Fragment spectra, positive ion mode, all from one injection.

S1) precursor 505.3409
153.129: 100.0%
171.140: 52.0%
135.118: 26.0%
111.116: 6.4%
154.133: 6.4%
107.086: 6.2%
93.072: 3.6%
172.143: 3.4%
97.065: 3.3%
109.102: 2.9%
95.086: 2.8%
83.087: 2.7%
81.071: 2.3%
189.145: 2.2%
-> Likely Rha-C10-C10, CCCCCCCC(CC(=O)O)OC(=O)CC(CCCCCCC)OC1OC(C)C(O)C(O)C1O or a close isomer (C26H48O9, [M+H]+). Class: Fatty Acyls. Elutes at 5.3 min.
Assigned peaks: 107.086 C8H11+; 111.116 C8H15+; 135.118 C10H15+; 153.129 C10H17O+; 171.140 C10H19O2+
Candidates for C26H48O9 [M+H]+, with the chance of each: Rha-C10-C10, CCCCCCCC(CC(=O)O)OC(=O)CC(CCCCCCC)OC1OC(C)C(O)C(O)C1O: 0.79; something else: 0.21

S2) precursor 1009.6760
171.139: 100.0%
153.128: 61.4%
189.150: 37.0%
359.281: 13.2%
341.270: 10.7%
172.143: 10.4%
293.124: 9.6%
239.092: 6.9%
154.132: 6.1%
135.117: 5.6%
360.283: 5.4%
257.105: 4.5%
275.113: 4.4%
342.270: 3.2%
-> [2M+H]+ of C26H48O9; a weak lead is Rha-C10-C10, CCCCCCCC(CC(=O)O)OC(=O)CC(CCCCCCC)OC1OC(C)C(O)C(O)C1O or something close to it. Class: Fatty Acyls. Another ion of the same compound would help confirm this. Elutes at 5.3 min.
Assigned peaks: 135.117 C10H15+; 153.128 C10H17O+; 171.139 C10H19O2+; 189.150 C10H21O3+; 239.092 C12H15O5+; 275.113 C12H19O7+; 293.124 C12H21O8+; 341.270 C20H37O4+; 359.281 C20H39O5+

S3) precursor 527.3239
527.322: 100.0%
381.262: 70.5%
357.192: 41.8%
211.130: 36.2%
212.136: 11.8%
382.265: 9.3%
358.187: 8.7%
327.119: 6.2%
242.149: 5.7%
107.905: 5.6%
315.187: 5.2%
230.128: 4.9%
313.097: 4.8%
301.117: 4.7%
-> [M+Na]+ of C26H48O9; a weak lead is Rha-C10-C10, CCCCCCCC(CC(=O)O)OC(=O)CC(CCCCCCC)OC1OC(C)C(O)C(O)C1O or something close to it. Elutes at 5.4 min.
Assigned peaks: 211.130 C10H20NaO3+; 381.262 C20H38NaO5+; 527.322 precursor
Candidates for C26H48O9 [M+Na]+, with the chance of each: Rha-C10-C10, CCCCCCCC(CC(=O)O)OC(=O)CC(CCCCCCC)OC1OC(C)C(O)C(O)C1O: 0.52; something else: 0.48

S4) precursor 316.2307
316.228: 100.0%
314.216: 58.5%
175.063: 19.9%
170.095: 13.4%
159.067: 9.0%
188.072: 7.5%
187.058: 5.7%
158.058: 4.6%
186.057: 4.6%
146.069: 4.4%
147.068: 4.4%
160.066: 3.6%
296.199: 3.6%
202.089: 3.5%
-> Tentative composition C20H30NO2+. This scan alone may not settle the call. Elutes at 5.4 min.

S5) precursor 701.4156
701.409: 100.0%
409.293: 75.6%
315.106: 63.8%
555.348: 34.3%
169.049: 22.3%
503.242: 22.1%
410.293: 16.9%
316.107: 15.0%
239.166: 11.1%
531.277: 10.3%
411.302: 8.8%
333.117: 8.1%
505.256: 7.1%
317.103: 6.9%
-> [M+Na]+ of C34H62O13; a weak lead is CCCCCCCCCC(CC(=O)O)OC(=O)CC(CCCCCCC)OC1OC(C)C(O)C(O)C1OC1OC(C)C(O)C(O)C1O or something close to it. Class: Fatty Acyls. Elutes at 5.4 min.
Assigned peaks: 169.049 C8H9O4+; 239.166 C14H23O3+; 503.242 C22H40NaO11+; 555.348 C28H52NaO9+; 701.409 precursor
Candidates for C34H62O13 [M+Na]+, with the chance of each: CCCCCCCCCC(CC(=O)O)OC(=O)CC(CCCCCCC)OC1OC(C)C(O)C(O)C1OC1OC(C)C(O)C(O)C1O: 0.38; something else: 0.62

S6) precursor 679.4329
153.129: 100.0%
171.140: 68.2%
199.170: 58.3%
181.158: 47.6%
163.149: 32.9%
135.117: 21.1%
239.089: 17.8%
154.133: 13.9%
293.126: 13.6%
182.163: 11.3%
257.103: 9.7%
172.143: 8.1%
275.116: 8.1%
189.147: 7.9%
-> [M+H]+ of C34H62O13; a weak lead is CCCCCCCCCC(CC(=O)OC(CCCCCCC)CC(=O)O)OC1OC(C)C(O)C(O)C1OC1OC(C)C(O)C(O)C1O or something close to it. Class: Fatty Acyls. Elutes at 5.5 min.
Assigned peaks: 135.117 C10H15+; 153.129 C10H17O+; 163.149 C12H19+; 171.140 C10H19O2+; 181.158 C12H21O+; 189.147 C10H21O3+; 199.170 C12H23O2+; 239.089 C12H15O5+; 257.103 C12H17O6+; 293.126 C12H21O8+
Candidates for C34H62O13 [M+H]+, with the chance of each: CCCCCCCCCC(CC(=O)OC(CCCCCCC)CC(=O)O)OC1OC(C)C(O)C(O)C1OC1OC(C)C(O)C(O)C1O: 0.18; CCCCCCCCCC(CC(=O)O)OC(=O)CC(CCCCCCC)OC1OC(C)C(O)C(O)C1OC1OC(C)C(O)C(O)C1O: 0.14; something else: 0.68

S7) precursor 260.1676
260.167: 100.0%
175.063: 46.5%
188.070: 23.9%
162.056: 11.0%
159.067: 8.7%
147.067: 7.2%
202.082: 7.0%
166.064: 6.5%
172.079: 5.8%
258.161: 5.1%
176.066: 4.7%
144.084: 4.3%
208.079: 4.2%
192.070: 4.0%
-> Reads as calcium adduct ion (CaC15H26N+). Elutes at 5.5 min.

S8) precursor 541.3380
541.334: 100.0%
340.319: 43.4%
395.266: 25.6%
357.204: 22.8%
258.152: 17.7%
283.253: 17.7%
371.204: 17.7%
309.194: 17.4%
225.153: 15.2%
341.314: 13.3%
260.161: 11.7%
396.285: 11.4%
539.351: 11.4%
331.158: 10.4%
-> Ion formula C27H50NaO9+; adduct and structure open. This scan alone may not settle the call. Elutes at 5.6 min.

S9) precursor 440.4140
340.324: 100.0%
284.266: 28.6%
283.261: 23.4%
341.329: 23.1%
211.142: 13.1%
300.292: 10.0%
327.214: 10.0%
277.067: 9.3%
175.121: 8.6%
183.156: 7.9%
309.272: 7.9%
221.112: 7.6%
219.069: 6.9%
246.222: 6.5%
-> Ion C27H54NO3+, likely [M+H]+ of C27H53NO3; structure open. Elutes at 5.6 min.
Assigned peaks: 283.261 C18H35O2+; 300.292 C18H38NO2+; 340.324 C21H42NO2+
Candidates for C27H53NO3 [M+H]+, with the chance of each: CCCCCCCCCCCCCCCC(=O)OCCN1C(C)(C)CC(O)CC1(C)C (in silico): 0.22; something else: 0.78

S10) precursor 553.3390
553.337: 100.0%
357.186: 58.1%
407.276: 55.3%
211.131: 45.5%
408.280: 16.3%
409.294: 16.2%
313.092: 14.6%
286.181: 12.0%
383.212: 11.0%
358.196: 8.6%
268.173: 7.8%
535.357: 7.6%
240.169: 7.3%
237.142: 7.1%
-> Ion C28H50NaO9+, likely [M+Na]+ of C28H50O9; structure open. Class: Fatty Acyls. This scan alone may not settle the call. Elutes at 5.7 min.
Assigned peaks: 313.092 C12H18NaO8+; 357.186 C16H30NaO7+; 407.276 C22H40NaO5+; 553.337 precursor
Candidates for C28H50O9 [M+Na]+, with the chance of each: CCCCCCC=CCC(CC(=O)OC(CCCCCCC)CC(=O)O)OC1OC(C)C(O)C(O)C1O: 0.16; CCCCCCCC=CC(CC(=O)O)OC(=O)CC(CCCCCCC)OC1OC(C)C(O)C(O)C1O (in silico): 0.05; something else: 0.79

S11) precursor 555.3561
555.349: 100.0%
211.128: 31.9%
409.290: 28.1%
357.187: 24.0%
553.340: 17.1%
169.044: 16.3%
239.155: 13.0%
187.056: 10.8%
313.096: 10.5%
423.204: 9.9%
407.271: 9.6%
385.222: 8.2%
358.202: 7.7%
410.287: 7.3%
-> Ion C28H52NaO9+, likely [M+Na]+ of C28H52O9; structure open. This scan alone may not settle the call. Elutes at 5.7 min.
Assigned peaks: 211.128 C10H20NaO3+; 409.290 C22H42NaO5+; 555.349 precursor
Candidates for C28H52O9 [M+Na]+, with the chance of each: CCCCCCCCCC(CC(=O)O)OC(=O)CC(CCCCCCC)OC1OC(C)C(O)C(O)C1O: 0.30; CCCCCCCCCC(CC(=O)OC(CCCCCCC)CC(=O)O)OC1OC(C)C(O)C(O)C1O: 0.10; something else: 0.60

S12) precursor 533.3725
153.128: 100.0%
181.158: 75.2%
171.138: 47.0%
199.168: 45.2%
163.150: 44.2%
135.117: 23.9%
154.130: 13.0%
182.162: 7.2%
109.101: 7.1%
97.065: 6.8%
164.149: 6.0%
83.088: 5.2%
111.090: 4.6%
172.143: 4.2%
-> [M+H]+ of C28H52O9; a weak lead is CCCCCCCCCC(CC(=O)OC(CCCCCCC)CC(=O)O)OC1OC(C)C(O)C(O)C1O or something close to it. Class: Fatty Acyls. Elutes at 5.8 min.
Assigned peaks: 97.065 C6H9O+; 109.101 C8H13+; 135.117 C10H15+; 153.128 C10H17O+; 163.150 C12H19+; 171.138 C10H19O2+; 181.158 C12H21O+; 199.168 C12H23O2+
Candidates for C28H52O9 [M+H]+, with the chance of each: CCCCCCCCCC(CC(=O)OC(CCCCCCC)CC(=O)O)OC1OC(C)C(O)C(O)C1O: 0.26; CCCCCCCCCC(CC(=O)O)OC(=O)CC(CCCCCCC)OC1OC(C)C(O)C(O)C1O: 0.18; something else: 0.56

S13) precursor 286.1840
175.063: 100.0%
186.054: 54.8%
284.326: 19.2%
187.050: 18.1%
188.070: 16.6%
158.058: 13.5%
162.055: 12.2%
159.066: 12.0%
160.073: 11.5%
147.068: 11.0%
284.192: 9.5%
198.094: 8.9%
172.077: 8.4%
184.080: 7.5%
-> Tentative composition C18H24NO2+. This scan alone may not settle the call. Elutes at 5.9 min.
Assigned peaks: 162.055 C9H8NO2+; 172.077 C11H10NO+; 186.054 C11H8NO2+; 188.070 C11H10NO2+ (loss of C7H14); 198.094 C13H12NO+ (loss of C5H12O)
Candidates for C18H23NO2 [M+H]+, with the chance of each: 1-hydroxy-2-(non-1-en-1-yl)quinolin-4-one, CCCCCCCC=Cc1cc(=O)c2ccccc2n1O: 0.22; CCCCCCCC=Cc1[nH]c2ccccc2c(=O)c1O (in silico): 0.09; something else: 0.69

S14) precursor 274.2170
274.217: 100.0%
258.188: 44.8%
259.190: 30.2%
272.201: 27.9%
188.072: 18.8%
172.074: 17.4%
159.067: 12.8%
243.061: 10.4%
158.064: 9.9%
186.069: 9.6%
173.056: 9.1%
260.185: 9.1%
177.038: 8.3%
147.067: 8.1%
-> Tentative composition C18H28NO+. This scan alone may not settle the call. Elutes at 6.2 min.

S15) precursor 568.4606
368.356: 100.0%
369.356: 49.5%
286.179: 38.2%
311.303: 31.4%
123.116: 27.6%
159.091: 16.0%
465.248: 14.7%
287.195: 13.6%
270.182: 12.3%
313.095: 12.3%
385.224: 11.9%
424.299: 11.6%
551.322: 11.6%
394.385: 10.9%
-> Ion C33H62NO6+, likely [M+H]+ of C33H61NO6; structure open. This scan alone may not settle the call. Elutes at 6.2 min.
Assigned peaks: 123.116 C9H15+; 286.179 C18H24NO2+; 368.356 C23H46NO2+
Candidates for C33H61NO6 [M+H]+, with the chance of each: CCCCCCCCCCCCCCCCCC(=O)OCCN1C(C)(C)CC(OC(=O)CCC(=O)O)CC1(C)C (in silico): 0.15; something else: 0.85

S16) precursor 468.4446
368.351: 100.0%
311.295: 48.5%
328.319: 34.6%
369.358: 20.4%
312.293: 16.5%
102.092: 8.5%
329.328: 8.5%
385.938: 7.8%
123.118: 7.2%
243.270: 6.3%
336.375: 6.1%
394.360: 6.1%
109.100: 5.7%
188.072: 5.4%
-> [M+H]+ of C29H57NO3; a weak lead is CCCCCCCCCCCCCCCCCC(=O)OCCN1C(C)(C)CC(O)CC1(C)C or something close to it. Class: Fatty Acyls. Elutes at 6.2 min.
Assigned peaks: 102.092 C5H12NO+; 109.100 C8H13+; 123.118 C9H15+; 243.270 C16H35O+; 311.295 C20H39O2+; 312.293 C19H38NO2+; 328.319 C20H42NO2+; 368.351 C23H46NO2+
Candidates for C29H57NO3 [M+H]+, with the chance of each: CCCCCCCCCCCCCCCCCC(=O)OCCN1C(C)(C)CC(O)CC1(C)C: 0.60; something else: 0.40

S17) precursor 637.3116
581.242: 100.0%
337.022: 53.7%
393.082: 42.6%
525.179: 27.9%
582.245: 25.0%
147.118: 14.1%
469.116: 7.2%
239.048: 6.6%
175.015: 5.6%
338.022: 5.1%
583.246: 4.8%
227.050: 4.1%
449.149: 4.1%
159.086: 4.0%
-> Tentative composition C33H51O8P2+. Elutes at 6.3 min.
Assigned peaks: 147.118 C11H15+; 175.015 C6H8O4P+; 393.082 C15H23O8P2+; 449.149 C19H31O8P2+; 469.116 C21H27O8P2+; 525.179 C25H35O8P2+; 581.242 C29H43O8P2+ (loss of C4H8)
Candidates for C33H50O8P2 [M+H]+, with the chance of each: CC(C)(C)c1ccc(OP2(=O)OCC3(CO2)COP(=O)(Oc2ccc(C(C)(C)C)cc2C(C)(C)C)OC3)c(C(C)(C)C)c1: 0.47; something else: 0.53

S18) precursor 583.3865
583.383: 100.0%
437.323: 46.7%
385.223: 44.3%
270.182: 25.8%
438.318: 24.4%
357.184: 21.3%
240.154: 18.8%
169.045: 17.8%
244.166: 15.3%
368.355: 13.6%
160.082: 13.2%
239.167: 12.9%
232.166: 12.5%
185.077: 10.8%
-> Ion C30H56NaO9+, likely [M+Na]+ of C30H56O9; structure open. This scan alone may not settle the call. Elutes at 6.4 min.
Assigned peaks: 169.045 C6H10NaO4+; 185.077 C7H14NaO4+; 239.167 C14H23O3+; 437.323 C24H46NaO5+; 583.383 precursor
Candidates for C30H56O9 [M+Na]+, with the chance of each: CCCCCCCCCC(CC(=O)O)OC(=O)CC(CCCCCCCCC)OC1OC(C)C(O)C(O)C1O: 0.40; something else: 0.60

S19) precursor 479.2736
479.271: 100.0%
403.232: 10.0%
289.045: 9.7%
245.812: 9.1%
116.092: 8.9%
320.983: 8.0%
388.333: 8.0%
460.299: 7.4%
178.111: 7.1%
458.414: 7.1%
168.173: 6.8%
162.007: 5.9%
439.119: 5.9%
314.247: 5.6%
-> Tentative composition C28H41NaO3P+. Another ion of the same compound would help confirm this. Elutes at 6.7 min.

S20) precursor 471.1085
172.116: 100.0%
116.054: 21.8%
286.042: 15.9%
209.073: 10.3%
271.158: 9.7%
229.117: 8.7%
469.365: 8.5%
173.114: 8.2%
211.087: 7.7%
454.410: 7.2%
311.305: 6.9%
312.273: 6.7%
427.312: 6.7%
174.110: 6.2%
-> Tentative composition C26H16N4NaO4+. Another ion of the same compound would help confirm this. Elutes at 6.8 min.

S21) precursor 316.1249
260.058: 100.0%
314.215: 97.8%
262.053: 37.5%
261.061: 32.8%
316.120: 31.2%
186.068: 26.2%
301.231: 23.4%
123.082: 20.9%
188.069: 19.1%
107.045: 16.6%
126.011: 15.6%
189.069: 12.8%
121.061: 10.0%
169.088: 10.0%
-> Tentative composition C17H19ClN3O+. This scan alone may not settle the call. Elutes at 6.9 min.

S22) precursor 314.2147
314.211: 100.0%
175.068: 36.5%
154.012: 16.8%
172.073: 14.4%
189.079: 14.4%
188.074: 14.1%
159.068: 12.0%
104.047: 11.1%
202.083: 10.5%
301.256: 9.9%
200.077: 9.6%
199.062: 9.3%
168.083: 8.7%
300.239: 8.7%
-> Tentative composition C20H28NO2+. This scan alone may not settle the call. Elutes at 7.0 min.

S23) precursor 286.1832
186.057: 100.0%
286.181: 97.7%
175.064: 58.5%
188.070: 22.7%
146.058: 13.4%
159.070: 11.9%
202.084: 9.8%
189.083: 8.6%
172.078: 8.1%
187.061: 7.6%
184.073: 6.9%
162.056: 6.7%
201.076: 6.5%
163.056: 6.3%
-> Reads as calcium adduct ion (CaC15H29NNa+). Elutes at 7.0 min.

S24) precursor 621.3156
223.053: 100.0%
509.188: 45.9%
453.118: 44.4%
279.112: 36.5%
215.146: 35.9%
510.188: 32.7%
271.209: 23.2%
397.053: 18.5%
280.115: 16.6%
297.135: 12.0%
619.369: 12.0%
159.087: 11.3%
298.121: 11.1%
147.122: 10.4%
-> Ion C33H51O7P2+, likely [M+H]+ of C33H50O7P2; structure open. This scan alone may not settle the call. Elutes at 7.1 min.
Assigned peaks: 453.118 C21H27O7P2+; 509.188 C25H35O7P2+
Candidates for C33H50O7P2 [M+H]+, with the chance of each: CC(C)(C)c1ccc(OP2OCC3(CO2)COP(=O)(Oc2ccc(C(C)(C)C)cc2C(C)(C)C)OC3)c(C(C)(C)C)c1: 0.10; something else: 0.90

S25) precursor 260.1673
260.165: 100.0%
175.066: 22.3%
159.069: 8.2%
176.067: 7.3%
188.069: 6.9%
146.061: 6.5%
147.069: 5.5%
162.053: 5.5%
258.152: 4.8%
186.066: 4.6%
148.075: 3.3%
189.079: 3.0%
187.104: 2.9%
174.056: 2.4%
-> Reads as calcium adduct ion (CaC15H26N+). Elutes at 7.1 min.

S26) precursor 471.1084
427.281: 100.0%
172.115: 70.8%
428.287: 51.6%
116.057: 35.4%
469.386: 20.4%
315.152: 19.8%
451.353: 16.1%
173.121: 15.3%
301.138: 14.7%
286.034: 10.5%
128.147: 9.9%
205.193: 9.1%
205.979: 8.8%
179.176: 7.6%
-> Tentative composition C26H16N4NaO4+. Another ion of the same compound would help confirm this. Some main peaks are unassigned, so the spectrum may be mixed. Elutes at 7.2 min.

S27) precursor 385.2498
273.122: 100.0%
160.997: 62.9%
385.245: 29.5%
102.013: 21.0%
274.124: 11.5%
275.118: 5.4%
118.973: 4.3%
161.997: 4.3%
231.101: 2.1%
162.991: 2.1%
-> Ion C19H37N4S2+, likely [M+H]+ of C19H36N4S2; structure open. Elutes at 7.2 min.
Assigned peaks: 118.973 C2H3N2S2+; 273.122 C11H21N4S2+; 385.245 precursor
Candidates for C19H36N4S2 [M+H]+, with the chance of each: 6-(dioctylamino)-1H-1,3,5-triazine-2,4-dithione, CCCCCCCCN(CCCCCCCC)c1nc(=S)[nH]c(=S)[nH]1: 0.10; 6-[bis(2-ethylhexyl)amino]-1H-1,3,5-triazine-2,4-dithione, CCCCC(CC)CN(CC(CC)CCCC)c1nc(=S)[nH]c(=S)[nH]1: 0.06; something else: 0.84

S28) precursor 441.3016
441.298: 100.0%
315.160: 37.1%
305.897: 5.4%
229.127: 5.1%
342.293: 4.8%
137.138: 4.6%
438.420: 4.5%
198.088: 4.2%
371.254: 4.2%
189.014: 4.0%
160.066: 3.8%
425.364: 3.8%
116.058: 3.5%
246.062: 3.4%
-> [M+Na]+ of C26H42O4; a weak lead is Diisononyl phthalate, CC(C)CCCCCCOC(=O)c1ccccc1C(=O)OCCCCCCC(C)C or something close to it. Class: Benzene and substituted derivatives. This scan alone may not settle the call. Elutes at 7.2 min.
Assigned peaks: 189.014 C8H6NaO4+; 315.160 C17H24NaO4+
Candidates for C26H42O4 [M+Na]+, with the chance of each: Diisononyl phthalate, CC(C)CCCCCCOC(=O)c1ccccc1C(=O)OCCCCCCC(C)C: 0.42; Bis(3,5,5-trimethylhexyl) phthalate, CC(CCOC(=O)c1ccccc1C(=O)OCCC(C)CC(C)(C)C)CC(C)(C)C: 0.10; bis(2,4-dimethylheptyl) benzene-1,2-dicarboxylate, CCCC(C)CC(C)COC(=O)c1ccccc1C(=O)OCC(C)CC(C)CCC: 0.06; Dinonyl phthalate, CCCCCCCCCOC(=O)c1ccccc1C(=O)OCCCCCCCCC: 0.04; Di(2,6-dimethyl-4-heptyl) phthalate, CC(C)CC(CC(C)C)OC(=O)c1ccccc1C(=O)OC(CC(C)C)CC(C)C: 0.03; something else: 0.35

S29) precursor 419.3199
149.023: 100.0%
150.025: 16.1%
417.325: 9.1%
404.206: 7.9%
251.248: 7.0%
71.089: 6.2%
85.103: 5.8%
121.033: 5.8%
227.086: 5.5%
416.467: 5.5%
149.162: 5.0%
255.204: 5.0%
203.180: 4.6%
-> [M+H]+ of C26H42O4; a weak lead is Diisononyl phthalate, CC(C)CCCCCCOC(=O)c1ccccc1C(=O)OCCCCCCC(C)C or something close to it. Class: Benzene and substituted derivatives. Elutes at 7.2 min.
Assigned peaks: 149.023 C8H5O3+; 203.180 C15H23+
Candidates for C26H42O4 [M+H]+, with the chance of each: Diisononyl phthalate, CC(C)CCCCCCOC(=O)c1ccccc1C(=O)OCCCCCCC(C)C: 0.13; Octyl decyl phthalate, CCCCCCCCCCOC(=O)c1ccccc1C(=O)OCCCCCCCC: 0.06; 1-O-butyl 2-O-tetradecyl benzene-1,2-dicarboxylate, CCCCCCCCCCCCCCOC(=O)c1ccccc1C(=O)OCCCC: 0.04; bis(4,5-dimethylheptyl) benzene-1,2-dicarboxylate, CCC(C)C(C)CCCOC(=O)c1ccccc1C(=O)OCCCC(C)C(C)CC: 0.03; Dinonyl phthalate, CCCCCCCCCOC(=O)c1ccccc1C(=O)OCCCCCCCCC: 0.03; something else: 0.71

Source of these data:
Organism: Pseudomonas aeruginosa
Acquired on: microTOF LC
Extract: ethyl acetate/methanol
Strain: PA14
Genotype: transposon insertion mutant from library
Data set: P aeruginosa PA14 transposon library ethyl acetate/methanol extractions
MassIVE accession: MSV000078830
